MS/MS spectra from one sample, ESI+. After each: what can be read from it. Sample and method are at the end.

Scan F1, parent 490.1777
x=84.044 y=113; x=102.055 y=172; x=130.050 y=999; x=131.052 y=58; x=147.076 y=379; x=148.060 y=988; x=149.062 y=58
Probably not a sample metabolite as such: magnesium adduct ion, MgC17H30N4O11+. Eluted at 19 s.

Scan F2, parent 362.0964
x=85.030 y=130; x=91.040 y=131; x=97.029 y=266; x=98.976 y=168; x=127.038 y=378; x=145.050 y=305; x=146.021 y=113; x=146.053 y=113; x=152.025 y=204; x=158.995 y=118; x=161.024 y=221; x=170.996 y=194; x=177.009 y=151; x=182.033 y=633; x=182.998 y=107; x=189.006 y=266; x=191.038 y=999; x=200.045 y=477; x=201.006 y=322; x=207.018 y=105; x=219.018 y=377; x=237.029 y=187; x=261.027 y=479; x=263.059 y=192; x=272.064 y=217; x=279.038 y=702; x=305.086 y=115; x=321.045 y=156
Mass differences fit C6H10O5 to 200.045, C6H12O6 to 182.033. Eluted at 23 s.

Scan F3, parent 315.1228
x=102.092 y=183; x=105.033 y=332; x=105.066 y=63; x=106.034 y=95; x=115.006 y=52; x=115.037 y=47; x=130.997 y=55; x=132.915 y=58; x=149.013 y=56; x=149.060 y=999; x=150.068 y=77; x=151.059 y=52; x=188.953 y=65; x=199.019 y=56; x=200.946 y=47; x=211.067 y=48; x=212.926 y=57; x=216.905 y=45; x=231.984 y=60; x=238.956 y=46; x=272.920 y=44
Tentatively Diethylene glycol dibenzoate, O=C(OCCOCCOC(=O)c1ccccc1)c1ccccc1 (C18H18O5, [M+H]+). Eluted at 142 s.
Fragment ions: m/z 149.060 C9H9O2+; m/z 130.997 C4H3O5+; m/z 105.033 C7H5O+
Chance of each structure for C18H18O5 [M+H]+: Diethylene glycol dibenzoate, O=C(OCCOCCOC(=O)c1ccccc1)c1ccccc1, p=70%; something else, p=30%

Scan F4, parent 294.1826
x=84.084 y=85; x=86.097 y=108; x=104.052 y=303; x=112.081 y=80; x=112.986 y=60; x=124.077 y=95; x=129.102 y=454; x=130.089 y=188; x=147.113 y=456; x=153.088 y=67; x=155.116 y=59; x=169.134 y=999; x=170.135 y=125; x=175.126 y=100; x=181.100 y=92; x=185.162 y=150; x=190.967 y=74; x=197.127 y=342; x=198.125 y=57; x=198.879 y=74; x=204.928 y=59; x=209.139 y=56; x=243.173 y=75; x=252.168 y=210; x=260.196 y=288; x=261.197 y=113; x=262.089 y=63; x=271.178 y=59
Mass differences fit H2S to 260.196. Small ions: 169.134 C9H17N2O+, 86.097 C5H12N+. Eluted at 166 s.

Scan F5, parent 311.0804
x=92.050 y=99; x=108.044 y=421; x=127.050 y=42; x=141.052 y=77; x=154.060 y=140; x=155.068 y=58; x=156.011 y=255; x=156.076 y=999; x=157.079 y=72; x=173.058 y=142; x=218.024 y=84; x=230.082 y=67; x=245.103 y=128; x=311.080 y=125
[M+H]+ of C12H14N4O4S, probably Sulfadimethoxine, COc1cc(NS(=O)(=O)c2ccc(N)cc2)nc(OC)n1. Likely class: Benzene and substituted derivatives. Eluted at 233 s.
Fragment ions: m/z 311.080 C12H15N4O4S+ (precursor); m/z 245.103 C12H13N4O2+; m/z 218.024 C6H8N3O4S+ (piece *S(=O)(=O)Nc1cc(OC)nc(OC)n1); m/z 173.058 C9H7N3O+•; m/z 156.076 C6H10N3O2+ (piece *Nc1cc(OC)nc(OC)n1); m/z 156.011 C6H6NO2S+ (piece *S(=O)(=O)c1ccc(N)cc1); m/z 154.060 C6H8N3O2+ (piece *Nc1cc(OC)nc(OC)n1); m/z 127.050 C5H7N2O2+; m/z 108.044 C6H6NO+; m/z 92.050 C6H6N+ (piece *c1ccc(N)cc1)
Chance of each structure for C12H14N4O4S [M+H]+: Sulfadimethoxine, COc1cc(NS(=O)(=O)c2ccc(N)cc2)nc(OC)n1, p=78%; sulphamoprine, COc1cc(OC)nc(NS(=O)(=O)c2ccc(N)cc2)n1, p=9%; Sulfadoxine, COc1ncnc(NS(=O)(=O)c2ccc(N)cc2)c1OC, p=5%; something else, p=8%

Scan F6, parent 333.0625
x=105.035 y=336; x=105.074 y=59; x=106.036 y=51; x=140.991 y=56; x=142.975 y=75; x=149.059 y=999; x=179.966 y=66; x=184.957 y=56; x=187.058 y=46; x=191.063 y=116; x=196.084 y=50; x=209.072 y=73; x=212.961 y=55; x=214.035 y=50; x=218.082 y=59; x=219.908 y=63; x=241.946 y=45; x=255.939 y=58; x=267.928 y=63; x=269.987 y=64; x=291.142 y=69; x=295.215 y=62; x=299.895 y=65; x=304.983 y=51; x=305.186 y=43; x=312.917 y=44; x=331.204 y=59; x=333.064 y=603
[M+Na]+ of C12H14N4O4S, probably Sulfadimethoxine, COc1cc(NS(=O)(=O)c2ccc(N)cc2)nc(OC)n1. Likely class: Benzene and substituted derivatives. This ion alone may not settle the call. Eluted at 233 s.
Fragment ions: m/z 333.064 C12H14N4NaO4S+ (precursor); m/z 196.084 C10H11N3Na+; m/z 191.063 C10H11N2S+; m/z 149.059 C9H9O2+; m/z 140.991 C2H2N2NaO4+

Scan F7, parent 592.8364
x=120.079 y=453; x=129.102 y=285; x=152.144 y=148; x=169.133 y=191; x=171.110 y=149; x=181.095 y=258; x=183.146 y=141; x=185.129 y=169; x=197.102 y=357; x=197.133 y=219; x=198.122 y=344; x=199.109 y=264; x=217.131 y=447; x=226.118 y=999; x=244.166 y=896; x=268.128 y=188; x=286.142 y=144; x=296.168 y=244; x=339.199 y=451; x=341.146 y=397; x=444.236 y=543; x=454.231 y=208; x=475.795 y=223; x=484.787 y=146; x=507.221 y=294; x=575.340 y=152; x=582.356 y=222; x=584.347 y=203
Small ions: 129.102 C6H13N2O+. Eluted at 241 s.

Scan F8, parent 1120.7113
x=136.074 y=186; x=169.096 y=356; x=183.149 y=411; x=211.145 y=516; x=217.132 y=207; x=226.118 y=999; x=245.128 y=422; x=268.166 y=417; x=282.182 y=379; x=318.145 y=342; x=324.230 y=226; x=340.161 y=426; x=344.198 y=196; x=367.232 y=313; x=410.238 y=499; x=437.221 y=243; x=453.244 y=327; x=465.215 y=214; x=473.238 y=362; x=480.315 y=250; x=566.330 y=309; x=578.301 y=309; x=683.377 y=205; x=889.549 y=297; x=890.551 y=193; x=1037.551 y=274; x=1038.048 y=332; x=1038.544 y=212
Unassigned. Eluted at 280 s.

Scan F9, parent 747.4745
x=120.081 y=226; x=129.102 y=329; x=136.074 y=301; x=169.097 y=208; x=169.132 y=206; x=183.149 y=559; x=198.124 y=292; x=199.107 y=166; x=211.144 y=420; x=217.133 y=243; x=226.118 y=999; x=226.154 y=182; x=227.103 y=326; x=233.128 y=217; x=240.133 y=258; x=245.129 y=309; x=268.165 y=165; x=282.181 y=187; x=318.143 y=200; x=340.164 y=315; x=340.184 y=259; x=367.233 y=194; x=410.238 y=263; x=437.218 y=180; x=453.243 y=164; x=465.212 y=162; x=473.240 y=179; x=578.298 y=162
Small ions: 120.081 C8H10N+. Possible markers: 120.081 (phenylalanine immonium). Eluted at 280 s.

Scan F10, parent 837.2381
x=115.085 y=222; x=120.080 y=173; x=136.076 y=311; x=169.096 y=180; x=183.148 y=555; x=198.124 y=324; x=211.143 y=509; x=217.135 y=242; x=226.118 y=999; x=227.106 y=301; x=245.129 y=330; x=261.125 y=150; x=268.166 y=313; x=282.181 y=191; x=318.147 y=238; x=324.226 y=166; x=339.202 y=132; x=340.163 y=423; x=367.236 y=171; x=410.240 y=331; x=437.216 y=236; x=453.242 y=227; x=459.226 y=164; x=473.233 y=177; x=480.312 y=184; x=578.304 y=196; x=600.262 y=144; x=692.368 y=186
Small ions: 136.076 C8H10NO+, 120.080 C8H10N+. Possible markers: 136.076 (tyrosine immonium), 120.080 (phenylalanine immonium). Eluted at 283 s.

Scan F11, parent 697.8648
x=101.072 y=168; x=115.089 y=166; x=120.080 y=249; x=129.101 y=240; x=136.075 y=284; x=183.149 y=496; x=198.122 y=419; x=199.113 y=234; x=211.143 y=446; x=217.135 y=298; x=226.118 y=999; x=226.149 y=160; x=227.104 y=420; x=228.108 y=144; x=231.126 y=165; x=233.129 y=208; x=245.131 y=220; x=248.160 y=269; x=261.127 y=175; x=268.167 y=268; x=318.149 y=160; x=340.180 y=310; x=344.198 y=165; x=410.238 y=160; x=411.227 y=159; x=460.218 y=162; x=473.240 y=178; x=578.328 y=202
Small ions: 120.080 C8H10N+, 101.072 C4H9N2O+. Possible markers: 120.080 (phenylalanine immonium). Eluted at 284 s.

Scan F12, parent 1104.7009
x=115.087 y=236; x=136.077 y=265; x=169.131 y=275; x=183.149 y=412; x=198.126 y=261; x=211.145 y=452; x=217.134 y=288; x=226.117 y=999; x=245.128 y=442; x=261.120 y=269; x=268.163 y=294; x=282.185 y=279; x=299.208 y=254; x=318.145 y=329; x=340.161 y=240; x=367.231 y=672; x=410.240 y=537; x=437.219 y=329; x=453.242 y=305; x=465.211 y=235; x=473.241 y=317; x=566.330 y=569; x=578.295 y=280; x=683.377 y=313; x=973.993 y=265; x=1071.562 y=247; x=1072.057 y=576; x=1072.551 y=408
Small ions: 136.077 C8H10NO+, 115.087 C5H11N2O+. Possible markers: 136.077 (tyrosine immonium). Eluted at 285 s.

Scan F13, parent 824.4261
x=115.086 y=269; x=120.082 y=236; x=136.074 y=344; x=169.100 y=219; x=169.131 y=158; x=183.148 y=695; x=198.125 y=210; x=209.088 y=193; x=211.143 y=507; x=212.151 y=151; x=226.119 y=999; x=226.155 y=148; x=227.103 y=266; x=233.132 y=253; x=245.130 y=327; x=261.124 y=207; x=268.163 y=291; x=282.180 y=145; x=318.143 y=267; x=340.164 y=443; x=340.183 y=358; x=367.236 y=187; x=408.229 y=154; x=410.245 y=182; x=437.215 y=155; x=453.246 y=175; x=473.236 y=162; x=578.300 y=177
Small ions: 115.086 C5H11N2O+. Eluted at 288 s.

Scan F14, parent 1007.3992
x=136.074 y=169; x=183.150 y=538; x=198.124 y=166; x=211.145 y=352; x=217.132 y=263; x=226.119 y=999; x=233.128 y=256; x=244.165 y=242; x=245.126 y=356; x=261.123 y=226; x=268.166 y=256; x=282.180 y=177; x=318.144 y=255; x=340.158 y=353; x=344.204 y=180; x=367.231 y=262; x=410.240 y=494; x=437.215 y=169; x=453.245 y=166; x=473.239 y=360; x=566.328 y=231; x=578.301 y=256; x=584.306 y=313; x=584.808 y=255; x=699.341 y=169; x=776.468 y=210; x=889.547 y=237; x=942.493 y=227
Unassigned. Eluted at 290 s.

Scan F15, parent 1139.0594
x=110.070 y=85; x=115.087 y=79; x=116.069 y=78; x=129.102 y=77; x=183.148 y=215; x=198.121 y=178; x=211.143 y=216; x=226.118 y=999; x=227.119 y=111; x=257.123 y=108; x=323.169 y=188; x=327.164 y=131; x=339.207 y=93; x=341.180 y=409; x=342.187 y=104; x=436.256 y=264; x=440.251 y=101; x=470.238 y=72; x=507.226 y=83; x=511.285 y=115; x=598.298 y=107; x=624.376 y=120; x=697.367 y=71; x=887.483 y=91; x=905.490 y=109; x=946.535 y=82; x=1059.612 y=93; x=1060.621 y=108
Small ions: 129.102 C6H13N2O+, 115.087 C5H11N2O+. Eluted at 298 s.

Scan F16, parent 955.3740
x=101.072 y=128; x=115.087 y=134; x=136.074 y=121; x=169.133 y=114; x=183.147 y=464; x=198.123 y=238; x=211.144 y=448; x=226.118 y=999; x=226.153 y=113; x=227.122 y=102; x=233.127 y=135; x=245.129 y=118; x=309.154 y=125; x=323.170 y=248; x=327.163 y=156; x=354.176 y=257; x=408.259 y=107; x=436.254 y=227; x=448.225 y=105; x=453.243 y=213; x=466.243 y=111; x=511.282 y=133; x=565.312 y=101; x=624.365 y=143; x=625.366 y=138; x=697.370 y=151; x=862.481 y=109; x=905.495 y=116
Small ions: 115.087 C5H11N2O+. Eluted at 300 s.

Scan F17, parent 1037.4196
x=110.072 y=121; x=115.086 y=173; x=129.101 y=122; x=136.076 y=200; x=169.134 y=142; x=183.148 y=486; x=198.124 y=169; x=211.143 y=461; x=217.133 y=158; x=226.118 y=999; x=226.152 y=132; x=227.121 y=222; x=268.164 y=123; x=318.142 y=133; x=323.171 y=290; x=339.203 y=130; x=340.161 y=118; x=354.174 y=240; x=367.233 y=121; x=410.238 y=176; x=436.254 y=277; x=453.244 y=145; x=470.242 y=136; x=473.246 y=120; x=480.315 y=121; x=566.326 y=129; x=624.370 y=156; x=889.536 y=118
Small ions: 169.134 C9H17N2O+, 136.076 C8H10NO+. Possible markers: 136.076 (tyrosine immonium). Eluted at 302 s.

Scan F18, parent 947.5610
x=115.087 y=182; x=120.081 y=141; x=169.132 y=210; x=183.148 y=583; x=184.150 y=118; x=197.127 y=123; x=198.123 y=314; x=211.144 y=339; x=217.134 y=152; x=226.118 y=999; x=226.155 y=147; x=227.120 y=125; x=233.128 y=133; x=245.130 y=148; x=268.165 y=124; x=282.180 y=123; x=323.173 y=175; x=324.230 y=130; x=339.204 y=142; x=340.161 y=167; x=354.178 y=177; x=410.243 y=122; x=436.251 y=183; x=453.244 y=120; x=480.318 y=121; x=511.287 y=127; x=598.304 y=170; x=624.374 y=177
Small ions: 120.081 C8H10N+, 115.087 C5H11N2O+. Eluted at 303 s.

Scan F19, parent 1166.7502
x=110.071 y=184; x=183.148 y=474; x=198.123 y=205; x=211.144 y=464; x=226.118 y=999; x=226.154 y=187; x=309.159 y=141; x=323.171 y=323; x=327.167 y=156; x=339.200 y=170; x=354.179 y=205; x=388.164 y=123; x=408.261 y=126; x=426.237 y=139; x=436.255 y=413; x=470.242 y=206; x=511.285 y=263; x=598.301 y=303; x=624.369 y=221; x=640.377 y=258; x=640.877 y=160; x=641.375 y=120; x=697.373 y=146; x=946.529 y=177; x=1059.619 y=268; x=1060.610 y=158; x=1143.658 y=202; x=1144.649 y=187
Small ions: 110.071 C5H8N3+. Possible markers: 110.071 (histidine immonium). Eluted at 308 s.

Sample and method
Organism: Homo sapiens
Instrument: maXis
Study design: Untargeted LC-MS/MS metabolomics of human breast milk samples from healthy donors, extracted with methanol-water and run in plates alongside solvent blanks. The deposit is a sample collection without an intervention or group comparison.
This injection: extract: methanol-water (4:1); method: positive ESI, C18 RP-UPLC, maXis Impact, 5 uL injection; material: breast milk; clinical group: healthy
